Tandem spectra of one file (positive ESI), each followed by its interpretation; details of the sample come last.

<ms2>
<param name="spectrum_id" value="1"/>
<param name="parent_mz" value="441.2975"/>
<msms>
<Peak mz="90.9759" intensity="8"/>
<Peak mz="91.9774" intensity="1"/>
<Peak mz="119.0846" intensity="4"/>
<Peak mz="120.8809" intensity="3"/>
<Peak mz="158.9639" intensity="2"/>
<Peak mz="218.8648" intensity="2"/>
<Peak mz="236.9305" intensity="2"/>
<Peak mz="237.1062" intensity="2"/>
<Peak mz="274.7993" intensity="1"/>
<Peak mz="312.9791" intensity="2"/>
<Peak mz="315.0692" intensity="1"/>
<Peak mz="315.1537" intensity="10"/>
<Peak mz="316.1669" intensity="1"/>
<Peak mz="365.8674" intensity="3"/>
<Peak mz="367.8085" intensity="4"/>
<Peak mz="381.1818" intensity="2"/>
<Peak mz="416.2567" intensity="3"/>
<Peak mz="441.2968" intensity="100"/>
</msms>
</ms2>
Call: Ion formula probably C26H42NaO4+.

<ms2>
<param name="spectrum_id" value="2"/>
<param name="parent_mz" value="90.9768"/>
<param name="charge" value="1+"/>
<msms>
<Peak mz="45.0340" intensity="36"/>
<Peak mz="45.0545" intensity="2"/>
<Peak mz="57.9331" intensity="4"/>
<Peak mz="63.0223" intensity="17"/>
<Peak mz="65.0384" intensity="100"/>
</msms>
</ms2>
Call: No formula scored well. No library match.

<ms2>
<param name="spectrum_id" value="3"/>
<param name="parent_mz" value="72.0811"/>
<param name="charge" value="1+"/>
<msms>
<Peak mz="42.0346" intensity="19" ion="C2H4N+ loss of C2H6"/>
<Peak mz="44.0502" intensity="100" ion="C2H6N+ loss of C2H4"/>
<Peak mz="44.1999" intensity="3"/>
<Peak mz="55.0535" intensity="2"/>
<Peak mz="55.9339" intensity="7"/>
<Peak mz="56.0505" intensity="4"/>
<Peak mz="57.0583" intensity="10"/>
<Peak mz="64.3575" intensity="5"/>
<Peak mz="70.0651" intensity="3"/>
<Peak mz="72.0803" intensity="10" ion="precursor"/>
</msms>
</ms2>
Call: Ion formula probably C4H10N+.

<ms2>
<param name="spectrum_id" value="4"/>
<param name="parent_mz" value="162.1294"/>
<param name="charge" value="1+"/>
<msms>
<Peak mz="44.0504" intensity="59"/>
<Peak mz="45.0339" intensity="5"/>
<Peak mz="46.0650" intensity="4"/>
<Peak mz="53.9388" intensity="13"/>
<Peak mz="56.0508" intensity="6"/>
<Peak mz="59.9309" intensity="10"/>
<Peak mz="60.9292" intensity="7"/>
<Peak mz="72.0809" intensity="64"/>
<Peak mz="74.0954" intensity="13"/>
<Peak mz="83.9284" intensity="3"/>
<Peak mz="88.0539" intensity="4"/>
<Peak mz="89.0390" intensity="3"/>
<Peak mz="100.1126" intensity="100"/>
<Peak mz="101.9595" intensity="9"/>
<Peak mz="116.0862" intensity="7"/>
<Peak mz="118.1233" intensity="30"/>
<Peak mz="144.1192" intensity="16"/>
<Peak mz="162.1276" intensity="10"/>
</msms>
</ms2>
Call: Mass differences fit H2O to 144.1192. Small ions: 74.0954 C4H12N+, 72.0809 C4H10N+, 44.0504 C2H6N+. No formula scored well. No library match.

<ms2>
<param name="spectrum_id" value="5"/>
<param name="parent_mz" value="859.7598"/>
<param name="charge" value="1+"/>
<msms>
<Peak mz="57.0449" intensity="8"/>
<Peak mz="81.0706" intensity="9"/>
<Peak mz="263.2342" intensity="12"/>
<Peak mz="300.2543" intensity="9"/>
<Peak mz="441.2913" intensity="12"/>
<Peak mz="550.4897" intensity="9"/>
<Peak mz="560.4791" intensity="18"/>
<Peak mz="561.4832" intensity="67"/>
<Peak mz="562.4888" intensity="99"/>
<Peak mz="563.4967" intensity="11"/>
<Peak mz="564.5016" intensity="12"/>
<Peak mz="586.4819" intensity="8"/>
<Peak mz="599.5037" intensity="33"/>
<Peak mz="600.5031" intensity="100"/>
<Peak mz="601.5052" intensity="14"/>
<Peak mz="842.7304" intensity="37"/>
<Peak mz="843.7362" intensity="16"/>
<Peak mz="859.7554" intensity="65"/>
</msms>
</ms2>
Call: Mass differences fit NH3 to 842.7304. Small ions: 81.0706 C6H9+, 57.0449 C2H5N2+. No formula scored well. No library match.

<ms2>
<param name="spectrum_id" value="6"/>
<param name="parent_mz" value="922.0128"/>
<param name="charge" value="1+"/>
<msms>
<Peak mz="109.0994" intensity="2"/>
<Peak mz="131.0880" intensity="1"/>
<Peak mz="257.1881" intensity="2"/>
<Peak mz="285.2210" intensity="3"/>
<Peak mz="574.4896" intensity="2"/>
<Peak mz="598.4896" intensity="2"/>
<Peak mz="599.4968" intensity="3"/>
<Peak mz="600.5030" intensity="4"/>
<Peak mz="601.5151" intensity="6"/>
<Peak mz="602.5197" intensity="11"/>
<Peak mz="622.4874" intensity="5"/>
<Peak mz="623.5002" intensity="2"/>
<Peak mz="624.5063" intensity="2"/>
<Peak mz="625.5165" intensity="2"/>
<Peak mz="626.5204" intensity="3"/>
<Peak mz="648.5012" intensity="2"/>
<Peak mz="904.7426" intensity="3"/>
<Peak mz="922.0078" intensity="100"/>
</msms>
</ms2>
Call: No formula scored well. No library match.

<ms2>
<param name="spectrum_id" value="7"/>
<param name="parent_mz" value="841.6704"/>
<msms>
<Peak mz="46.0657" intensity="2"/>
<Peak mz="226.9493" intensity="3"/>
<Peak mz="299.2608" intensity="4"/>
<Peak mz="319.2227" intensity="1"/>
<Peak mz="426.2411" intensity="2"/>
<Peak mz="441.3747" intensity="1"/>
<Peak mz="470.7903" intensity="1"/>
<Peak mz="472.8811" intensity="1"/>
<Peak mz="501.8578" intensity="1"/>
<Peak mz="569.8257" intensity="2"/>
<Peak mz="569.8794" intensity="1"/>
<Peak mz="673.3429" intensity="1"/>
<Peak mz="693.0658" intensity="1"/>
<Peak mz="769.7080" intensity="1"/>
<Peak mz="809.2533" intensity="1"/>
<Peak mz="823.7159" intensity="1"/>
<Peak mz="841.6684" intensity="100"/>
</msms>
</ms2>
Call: The ion is C51H94KO6+. This ion alone may not settle the call.

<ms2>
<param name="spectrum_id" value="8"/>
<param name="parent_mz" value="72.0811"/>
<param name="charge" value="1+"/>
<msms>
<Peak mz="42.0344" intensity="36" ion="C2H4N+ loss of C2H6"/>
<Peak mz="42.0612" intensity="1"/>
<Peak mz="44.0503" intensity="100" ion="C2H6N+ loss of C2H4"/>
<Peak mz="55.9335" intensity="2"/>
<Peak mz="70.0670" intensity="30"/>
<Peak mz="70.0977" intensity="2"/>
<Peak mz="70.1127" intensity="2"/>
<Peak mz="72.0811" intensity="34" ion="precursor"/>
</msms>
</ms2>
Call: Ion formula probably C4H10N+.

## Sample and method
Organism or sample type: Homo sapiens
Mass spectrometer: 6545 Q-TOF LC/MS
Data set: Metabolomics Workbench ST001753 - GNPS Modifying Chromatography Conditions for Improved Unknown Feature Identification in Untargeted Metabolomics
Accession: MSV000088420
